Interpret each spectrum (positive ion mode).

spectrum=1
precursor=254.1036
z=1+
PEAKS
100.129/1
108.056/3 = C5H6N3+
133.051/2 = C6H5N4+
142.065/2 = C10H8N+
176.057/28 = C7H6N5O+ (C6H6 lost)
209.082/12 = C12H9N4+ (CH3NO lost)
211.098/2 = C12H11N4+ (HNCO lost)
221.007/6
227.092/4 = C12H11N4O+ (HCN lost)
254.104/100 = C13H12N5O+ (precursor)
END
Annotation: Tentatively 2-amino-6-benzyl-3H-pteridin-4-one, Nc1nc2ncc(Cc3ccccc3)nc2c(=O)[nH]1 or a related isomer (C13H11N5O, [M+H]+). tR 4.2 min.
Chance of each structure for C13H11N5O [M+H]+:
2-amino-6-benzyl-3H-pteridin-4-one, Nc1nc2ncc(Cc3ccccc3)nc2c(=O)[nH]1 (36%)
2-amino-7-benzyl-3H-pteridin-4-one, Nc1nc2nc(Cc3ccccc3)cnc2c(=O)[nH]1 (4%)
O=C1NC(c2ccccc2)C2Cn3ncnc3N=C12 (4%)
something else (56%)

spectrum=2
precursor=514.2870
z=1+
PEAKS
65.916/6
72.081/100 = C4H10N+
86.097/13 = C5H12N+
132.102/15 = C6H14NO2+
203.139/19 = C9H19N2O3+
266.152/8
294.145/22 = C14H20N3O4+
312.155/12 = C14H22N3O5+
485.355/6
END
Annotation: Best ion formula, uncertain: C23H40N5O8+. This ion alone may not settle the call. tR 4.3 min.

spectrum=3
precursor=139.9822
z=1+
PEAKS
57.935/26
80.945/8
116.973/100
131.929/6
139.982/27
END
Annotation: Reads as inorganic or metal-containing ion. tR 5.6 min.

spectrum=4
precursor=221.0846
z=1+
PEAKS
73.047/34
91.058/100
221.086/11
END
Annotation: Reads as metal adduct ion. tR 4.8 min.

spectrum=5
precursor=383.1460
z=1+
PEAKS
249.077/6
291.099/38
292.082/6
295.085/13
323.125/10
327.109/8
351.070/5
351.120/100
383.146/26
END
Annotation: Losses from the precursor: CH4O to 351.120. No formula scored well. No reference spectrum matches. tR 6.0 min.

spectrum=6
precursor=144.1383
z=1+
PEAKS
57.071/26 = C4H9+ (C4H9NO lost)
70.066/44 = C4H8N+ (C4H10O lost)
71.087/8 = C5H11+ (C3H7NO lost)
88.076/100 = C4H10NO+ (C4H8 lost)
116.050/12
116.972/10
118.967/10
120.965/7
121.966/8
144.138/12 = C8H18NO+ (precursor)
END
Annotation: Likely formula C8H17NO ([M+H]+, ion C8H18NO+). A better scan would help confirm this. tR 5.4 min.

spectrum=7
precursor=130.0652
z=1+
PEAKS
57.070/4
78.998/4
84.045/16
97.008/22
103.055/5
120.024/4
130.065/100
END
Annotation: The ion is C9H8N+. tR 4.6 min.

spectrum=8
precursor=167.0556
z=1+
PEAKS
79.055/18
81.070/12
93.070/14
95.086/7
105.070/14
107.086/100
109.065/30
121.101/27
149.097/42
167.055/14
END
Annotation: No formula scored well. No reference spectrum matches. tR 5.1 min.

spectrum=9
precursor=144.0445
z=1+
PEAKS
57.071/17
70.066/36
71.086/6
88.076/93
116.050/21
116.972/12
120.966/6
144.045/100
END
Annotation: The ion is C9H6NO+. Much of the strong signal is not assigned to this ion. tR 4.9 min.

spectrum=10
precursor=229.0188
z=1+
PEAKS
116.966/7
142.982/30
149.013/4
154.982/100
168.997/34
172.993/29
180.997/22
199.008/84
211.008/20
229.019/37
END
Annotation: Losses from the precursor: H2O to 211.008, CH2O to 199.008, C2H4O2 to 168.997. No formula scored well. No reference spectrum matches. tR 6.3 min.

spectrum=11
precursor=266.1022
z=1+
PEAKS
101.024/18 = C4H5O3+
103.055/4 = C8H7+
120.081/100 = C8H10N+
131.049/5 = C9H7O+
166.086/13 = C9H12NO2+
202.086/28 = C12H12NO2+ (CH2O2 + H2O lost)
END
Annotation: Tentatively N-succinyl-phenylalanine, O=C(O)CCC(=O)NC(Cc1ccccc1)C(=O)O or a related isomer (C13H15NO5, [M+H]+). Class: Carboxylic acids and derivatives. tR 4.1 min.
Chance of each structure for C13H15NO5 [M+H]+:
N-succinyl-phenylalanine, O=C(O)CCC(=O)NC(Cc1ccccc1)C(=O)O (43%)
something else (57%)

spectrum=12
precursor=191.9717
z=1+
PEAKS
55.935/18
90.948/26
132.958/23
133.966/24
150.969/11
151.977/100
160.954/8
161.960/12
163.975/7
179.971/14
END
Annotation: Reads as inorganic or metal-containing ion. tR 4.9 min.

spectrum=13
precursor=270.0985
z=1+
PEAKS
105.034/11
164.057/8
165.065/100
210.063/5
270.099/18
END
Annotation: Candidate ion formulas, none certain: C13H12N5O2+ (84% of fragment height). The first would be C13H11N5O2 as [M+H]+. If C13H12N5O2+: peaks explained: 164.057 C6H6N5O+, 105.034 C7H5O+. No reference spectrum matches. tR 4.2 min.

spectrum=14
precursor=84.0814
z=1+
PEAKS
53.003/7
55.055/11 = C4H7+ (CH3N lost)
56.050/12 = C3H6N+ (C2H4 lost)
79.948/3
84.081/100 = C5H10N+ (precursor)
END
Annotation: Best ion formula, uncertain: C5H10N+. tR 6.2 min.
Chance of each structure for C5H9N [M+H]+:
2-methyl-1-azabicyclo[1.1.1]pentane, CC1C2CN1C2 (10%)
1,2,3,6-Tetrahydropyridine, C1=CCNCC1 (7%)
2-Methylbutyronitrile, CCC(C)C#N (5%)
something else (78%)

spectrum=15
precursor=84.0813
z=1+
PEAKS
53.003/8
55.055/11 = C4H7+ (CH3N lost)
56.050/8 = C3H6N+ (C2H4 lost)
72.029/2
84.081/100 = C5H10N+ (precursor)
END
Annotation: Best ion formula, uncertain: C5H10N+. tR 5.1 min.
Chance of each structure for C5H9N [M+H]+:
2-methyl-1-azabicyclo[1.1.1]pentane, CC1C2CN1C2 (10%)
1,2,3,6-Tetrahydropyridine, C1=CCNCC1 (7%)
2-Methylbutyronitrile, CCC(C)C#N (5%)
something else (78%)

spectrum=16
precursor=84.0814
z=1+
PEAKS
53.003/9
55.055/9 = C4H7+ (CH3N lost)
56.050/12 = C3H6N+ (C2H4 lost)
84.081/100 = C5H10N+ (precursor)
END
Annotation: Best ion formula, uncertain: C5H10N+. tR 5.8 min.
Chance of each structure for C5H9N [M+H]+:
2-methyl-1-azabicyclo[1.1.1]pentane, CC1C2CN1C2 (10%)
1,2,3,6-Tetrahydropyridine, C1=CCNCC1 (7%)
2-Methylbutyronitrile, CCC(C)C#N (5%)
something else (78%)

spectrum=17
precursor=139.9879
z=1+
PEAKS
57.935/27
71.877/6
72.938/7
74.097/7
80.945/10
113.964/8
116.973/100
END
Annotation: Reads as inorganic or metal-containing ion. A better scan would help confirm this. tR 5.3 min.

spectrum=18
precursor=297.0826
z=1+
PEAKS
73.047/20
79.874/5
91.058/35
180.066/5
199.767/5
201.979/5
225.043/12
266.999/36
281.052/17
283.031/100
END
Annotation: Probably not a sample metabolite as such: iron adduct ion, FeC10H25O4S+. tR 4.9 min.

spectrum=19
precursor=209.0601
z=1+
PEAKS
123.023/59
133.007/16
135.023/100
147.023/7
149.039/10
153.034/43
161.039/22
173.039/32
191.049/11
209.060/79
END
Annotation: Losses from the precursor: H2O to 191.049, 2 H2O to 173.039. Candidate ion formulas, none certain: C14H9O2+ (69% of fragment height). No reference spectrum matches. tR 4.8 min.

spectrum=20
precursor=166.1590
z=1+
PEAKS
70.066/9 = C4H8N+ (C7H12 lost)
81.071/12 = C6H9+ (C5H11N lost)
93.070/9 = C7H9+ (C4H11N lost)
95.086/10 = C7H11+ (C4H9N lost)
109.101/8 = C8H13+ (C3H7N lost)
115.964/18
120.081/9
124.087/28
149.132/8 = C11H17+ (NH3 lost)
166.159/100 = C11H20N+ (precursor)
END
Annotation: Best ion formula, uncertain: C11H20N+. May be an in-source fragment. tR 6.4 min.

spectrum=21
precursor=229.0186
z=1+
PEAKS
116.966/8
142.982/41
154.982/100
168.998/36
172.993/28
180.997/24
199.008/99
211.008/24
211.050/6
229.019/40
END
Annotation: Losses from the precursor: H2O to 211.008, CH2O to 199.008, C2H4O2 to 168.998. No formula scored well. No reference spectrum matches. tR 5.6 min.

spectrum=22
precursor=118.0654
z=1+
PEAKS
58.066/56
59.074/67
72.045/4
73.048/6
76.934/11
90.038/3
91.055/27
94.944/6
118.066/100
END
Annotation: The ion is C8H8N+. May be an in-source fragment. tR 4.7 min.

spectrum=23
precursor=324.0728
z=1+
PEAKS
82.910/6
131.934/6
207.066/10
209.082/24 = C12H9N4+
218.856/6
235.061/32
237.079/9
268.893/7
280.083/100 = C14H10N5O2+ (CO2 lost)
306.063/18 = C15H8N5O3+ (H2O lost)
END
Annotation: Likely formula C15H9N5O4 ([M+H]+, ion C15H10N5O4+). tR 5.1 min.

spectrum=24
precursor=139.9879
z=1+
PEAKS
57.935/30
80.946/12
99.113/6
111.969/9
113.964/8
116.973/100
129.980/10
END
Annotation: Reads as inorganic or metal-containing ion. tR 4.8 min.

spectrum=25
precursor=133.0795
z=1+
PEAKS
61.011/6 = C2H5S+ (C3H8N2 lost)
88.022/100 = C3H6NS+ (C2H7N lost)
96.997/5
97.007/5
105.070/11
129.051/6
END
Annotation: [M+H]+ of C5H12N2S; best candidate, uncertain: Tetramethylthiourea, CN(C)C(=S)N(C)C. Class: Thioureas. tR 6.4 min.
Chance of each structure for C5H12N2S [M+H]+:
Tetramethylthiourea, CN(C)C(=S)N(C)C (53%)
something else (47%)

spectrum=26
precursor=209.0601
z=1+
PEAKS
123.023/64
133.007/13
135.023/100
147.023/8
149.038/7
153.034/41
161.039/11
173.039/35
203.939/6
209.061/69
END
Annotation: Losses from the precursor: 2 H2O to 173.039. Candidate ion formulas, none certain: C14H9O2+ (67% of fragment height). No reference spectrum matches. tR 5.7 min.

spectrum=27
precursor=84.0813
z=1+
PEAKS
53.003/5
55.055/11 = C4H7+ (CH3N lost)
56.050/9 = C3H6N+ (C2H4 lost)
57.083/2
80.029/2
84.081/100 = C5H10N+ (precursor)
END
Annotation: Best ion formula, uncertain: C5H10N+. tR 4.3 min.
Chance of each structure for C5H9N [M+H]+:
2-methyl-1-azabicyclo[1.1.1]pentane, CC1C2CN1C2 (10%)
1,2,3,6-Tetrahydropyridine, C1=CCNCC1 (7%)
2-Methylbutyronitrile, CCC(C)C#N (5%)
something else (78%)

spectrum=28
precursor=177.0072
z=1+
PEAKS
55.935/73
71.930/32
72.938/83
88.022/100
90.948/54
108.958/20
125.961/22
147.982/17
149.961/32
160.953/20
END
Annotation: Reads as inorganic or metal-containing ion. tR 4.1 min.

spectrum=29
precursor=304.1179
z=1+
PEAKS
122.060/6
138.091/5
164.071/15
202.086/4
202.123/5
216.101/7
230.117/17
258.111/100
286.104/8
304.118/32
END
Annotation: Likely formula C16H17NO5 ([M+H]+, ion C16H18NO5+). tR 5.1 min.

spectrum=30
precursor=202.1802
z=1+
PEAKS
55.055/27 = C4H7+
69.071/91 = C5H9+
81.070/29 = C6H9+
83.086/100 = C6H11+
93.071/38 = C7H9+
95.086/25 = C7H11+
97.065/34 = C6H9O+
107.086/35 = C8H11+ (C3H13NO2 lost)
149.133/100 = C11H17+ (2 H2O + NH3 lost)
167.143/41 = C11H19O+ (H2O + NH3 lost)
END
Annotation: Likely formula C11H23NO2 ([M+H]+, ion C11H24NO2+). tR 5.6 min.
Chance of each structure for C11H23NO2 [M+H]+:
11-hydroxyundecanamide, NC(=O)CCCCCCCCCCO (6%)
3-hydroxyundecanamide, CCCCCCCCC(O)CC(N)=O (6%)
11-aminoundecanoicacid, NCCCCCCCCCCC(=O)O (5%)
something else (83%)

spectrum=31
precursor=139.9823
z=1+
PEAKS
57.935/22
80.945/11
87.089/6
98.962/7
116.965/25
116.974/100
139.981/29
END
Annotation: Reads as inorganic or metal-containing ion. tR 4.8 min.

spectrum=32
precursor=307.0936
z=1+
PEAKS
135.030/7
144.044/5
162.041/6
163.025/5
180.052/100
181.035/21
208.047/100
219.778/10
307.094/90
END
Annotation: Small ions: 162.041 C6H4N5O+, 135.030 C5H3N4O+. No formula scored well. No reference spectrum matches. tR 5.3 min.

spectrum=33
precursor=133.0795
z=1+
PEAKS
84.091/5
88.022/100 = C3H6NS+ (C2H7N lost)
91.054/7
97.008/6
105.070/23
END
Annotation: [M+H]+ of C5H12N2S; best candidate, uncertain: Tetramethylthiourea, CN(C)C(=S)N(C)C. Class: Thioureas. tR 5.3 min.
Chance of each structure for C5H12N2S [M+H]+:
Tetramethylthiourea, CN(C)C(=S)N(C)C (54%)
something else (46%)

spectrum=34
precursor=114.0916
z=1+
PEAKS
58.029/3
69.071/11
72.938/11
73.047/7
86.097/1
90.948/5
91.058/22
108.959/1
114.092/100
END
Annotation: Likely formula C6H11NO ([M+H]+, ion C6H12NO+). tR 5.3 min.

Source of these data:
Species: Synechococcus elongatus
Mass spectrometer: Q Exactive HF
Preparation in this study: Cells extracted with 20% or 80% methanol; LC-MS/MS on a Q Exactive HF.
Strain: PCC 7942
Genotype: wild type
Extract: 20% methanol
Dataset: Native metabolomics with CutA (E.coli) and cell extracts
Tags: Native metabolomics, CutA
